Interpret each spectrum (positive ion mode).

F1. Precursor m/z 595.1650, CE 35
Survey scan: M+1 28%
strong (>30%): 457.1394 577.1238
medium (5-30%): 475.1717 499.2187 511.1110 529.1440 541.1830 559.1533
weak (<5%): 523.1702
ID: Best ion formula, uncertain: C27H31O15+. A better scan would help confirm this. Some main peaks are unassigned, so the spectrum may be mixed. RT 37.2 min.

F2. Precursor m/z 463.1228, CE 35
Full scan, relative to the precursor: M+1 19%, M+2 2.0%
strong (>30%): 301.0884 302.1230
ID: Composition C22H23O11+; not identified further. A better scan would help confirm this. Some main peaks are unassigned, so the spectrum may be mixed. RT 36.4 min.

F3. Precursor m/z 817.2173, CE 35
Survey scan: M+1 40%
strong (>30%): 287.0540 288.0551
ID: C38H41O20+; most likely C38H41O20 as [M]+. No structure assigned. (p = 0.78). RT 36.9 min.
Annotated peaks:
  287.0540 C15H11O6+
Possible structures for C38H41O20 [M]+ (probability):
  12% COc1cc(C=CC(=O)OCC2OC(Oc3cc4c(OC5OC(CO)C(O)C(O)C5O)cc(O)cc4[o+]c3-c3ccc(O)c(O)c3)C(O)C(O)C2O)cc(OC)c1O
  4% COc1cc(C=CC(=O)OCC2OC(Oc3cc(O)cc4[o+]c(-c5ccc(O)c(O)c5)c(OC5OC(CO)C(O)C(O)C5O)cc34)C(O)C(O)C2O)cc(OC)c1O (in silico)
  84% not listed

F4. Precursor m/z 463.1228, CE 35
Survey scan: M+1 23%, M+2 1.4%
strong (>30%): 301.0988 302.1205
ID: Composition C22H23O11+; not identified further. A better scan would help confirm this. Some main peaks are unassigned, so the spectrum may be mixed. RT 36.5 min.

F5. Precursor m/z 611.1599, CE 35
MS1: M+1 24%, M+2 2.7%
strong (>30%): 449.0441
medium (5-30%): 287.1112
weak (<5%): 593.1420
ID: Best ion formula, uncertain: C27H31O16+. A better scan would help confirm this. Some main peaks are unassigned, so the spectrum may be mixed. RT 36.0 min.

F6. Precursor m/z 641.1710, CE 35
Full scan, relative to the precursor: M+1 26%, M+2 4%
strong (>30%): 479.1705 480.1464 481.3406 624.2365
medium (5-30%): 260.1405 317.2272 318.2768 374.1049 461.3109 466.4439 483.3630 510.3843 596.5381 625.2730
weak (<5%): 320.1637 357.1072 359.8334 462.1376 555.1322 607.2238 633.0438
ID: Best ion formula, uncertain: C28H33O17+. A better scan would help confirm this. Some main peaks are unassigned, so the spectrum may be mixed. RT 37.6 min.

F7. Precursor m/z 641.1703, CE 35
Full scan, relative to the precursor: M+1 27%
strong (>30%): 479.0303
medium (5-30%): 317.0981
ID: Likely Isorhamnetin-3,7-di-O-glucoside, COc1cc(-c2oc3cc(OC4OC(CO)C(O)C(O)C4O)cc(O)c3c(=O)c2OC2OC(CO)C(O)C(O)C2O)ccc1O or a close isomer (C28H32O17, [M+H]+). A better scan would help confirm this. (p = 0.87). RT 37.0 min.
Annotated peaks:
  479.0303 C16H15O17+
Possible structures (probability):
  8% Isorhamnetin-3,7-di-O-glucoside, COc1cc(-c2oc3cc(OC4OC(CO)C(O)C(O)C4O)cc(O)c3c(=O)c2OC2OC(CO)C(O)C(O)C2O)ccc1O as [M+H]+
  3% Pedunculosumoside F, O=c1c(CO)c(-c2ccc(OC3OC(CO)C(O)C(O)C3O)c(O)c2)oc2cc(OC3OC(CO)C(O)C(O)C3O)cc(O)c12 as [M+H]+
  3% COc1cc(-c2oc3cc(O)cc(O)c3c(=O)c2OC2OC(CO)C(O)C(O)C2O)ccc1OC1OC(CO)C(O)C(O)C1O as [M+H]+
  3% Petunidin 3,5-O-diglucoside, COc1cc(-c2[o+]c3cc(O)cc(OC4OC(CO)C(O)C(O)C4O)c3cc2OC2OC(CO)C(O)C(O)C2O)cc(O)c1O as [M]+
  83% not listed

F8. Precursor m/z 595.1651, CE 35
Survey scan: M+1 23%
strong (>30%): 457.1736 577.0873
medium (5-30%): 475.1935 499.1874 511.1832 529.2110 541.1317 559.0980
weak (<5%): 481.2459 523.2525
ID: Composition C27H31O15+; not identified further. A better scan would help confirm this. Some main peaks are unassigned, so the spectrum may be mixed. RT 37.6 min.

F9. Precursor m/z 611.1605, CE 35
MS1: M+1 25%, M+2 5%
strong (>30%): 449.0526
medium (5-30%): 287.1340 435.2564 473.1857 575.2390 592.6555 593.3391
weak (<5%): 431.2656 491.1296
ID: Best ion formula, uncertain: C27H31O16+. A better scan would help confirm this. RT 36.9 min.

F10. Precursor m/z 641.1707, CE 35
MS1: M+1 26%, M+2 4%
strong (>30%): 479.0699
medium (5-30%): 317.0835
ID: Composition C28H33O17+; not identified further. A better scan would help confirm this. RT 36.6 min.

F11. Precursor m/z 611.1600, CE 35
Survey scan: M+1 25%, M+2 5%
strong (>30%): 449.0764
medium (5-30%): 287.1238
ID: Composition C27H31O16+; not identified further. A better scan would help confirm this. Some main peaks are unassigned, so the spectrum may be mixed. RT 36.5 min.

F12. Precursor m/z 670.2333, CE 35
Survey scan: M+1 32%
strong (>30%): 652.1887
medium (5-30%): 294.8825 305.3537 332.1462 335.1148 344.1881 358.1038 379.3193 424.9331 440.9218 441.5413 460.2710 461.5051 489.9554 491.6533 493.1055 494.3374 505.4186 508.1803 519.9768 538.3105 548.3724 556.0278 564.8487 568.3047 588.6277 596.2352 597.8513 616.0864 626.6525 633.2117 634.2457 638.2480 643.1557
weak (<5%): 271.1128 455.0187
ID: Composition C30H40NO16+; not identified further. This ion alone may not settle the call. Some main peaks are unassigned, so the spectrum may be mixed. RT 37.0 min.

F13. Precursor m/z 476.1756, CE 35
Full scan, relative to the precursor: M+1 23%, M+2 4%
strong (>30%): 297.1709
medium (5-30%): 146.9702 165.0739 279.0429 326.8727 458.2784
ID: C20H30NO12+; most likely C20H26O12 as [M+NH4]+. No structure assigned. A better scan would help confirm this. (p = 0.91). RT 36.0 min.
Annotated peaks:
  297.1709 C16H25O5+

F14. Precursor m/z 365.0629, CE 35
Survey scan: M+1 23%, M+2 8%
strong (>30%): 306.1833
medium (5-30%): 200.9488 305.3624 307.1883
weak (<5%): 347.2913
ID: Composition C15H18KO8+; not identified further. This ion alone may not settle the call. Some main peaks are unassigned, so the spectrum may be mixed. RT 36.9 min.

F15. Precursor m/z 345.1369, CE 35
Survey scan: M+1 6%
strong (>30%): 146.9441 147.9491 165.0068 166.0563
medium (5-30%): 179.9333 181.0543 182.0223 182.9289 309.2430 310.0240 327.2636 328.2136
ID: Best ion formula, uncertain: C15H22NO8+. What was isolated is the M+1 isotope of that ion. RT 36.6 min.

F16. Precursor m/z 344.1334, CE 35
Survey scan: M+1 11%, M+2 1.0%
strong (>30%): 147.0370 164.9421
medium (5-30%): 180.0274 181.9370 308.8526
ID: Composition C15H22NO8+; not identified further. A better scan would help confirm this. Some main peaks are unassigned, so the spectrum may be mixed. RT 36.9 min.

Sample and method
Listed for the study as a whole: Petroselinum crispum, blank sample
Mass spectrometer: LTQ-FT (Thermo Fisher Scientific)
Run details: cultivar: Paramount; organism: Petroselinum crispum; tissue: shoot; treatment: greenhouse grown
Study: LC-MS analysis of parsley
Accession: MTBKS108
